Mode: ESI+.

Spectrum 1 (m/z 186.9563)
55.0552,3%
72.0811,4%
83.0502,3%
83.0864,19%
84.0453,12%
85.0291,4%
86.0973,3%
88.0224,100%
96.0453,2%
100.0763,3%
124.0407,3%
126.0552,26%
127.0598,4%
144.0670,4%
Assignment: Reads as inorganic or metal-containing ion. This scan alone may not settle the call. (p = 0.78). It comes off at 0.0 min.

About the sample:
Source: Mus musculus
Mass spectrometer: Q-Exactive
Preparation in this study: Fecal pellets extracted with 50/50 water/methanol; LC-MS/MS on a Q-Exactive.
Sample: treatment: room air control; extract: 50/50 water/methanol; material: feces; genotype: LDLR knockout; time: collection 8; dose: 8 weeks; latitude and longitude as deposited: 32.84 N, 117.26 W; setting: On counter; cage: 3; medium: high-fat diet
Data set: Mouse Fecal Metabolites
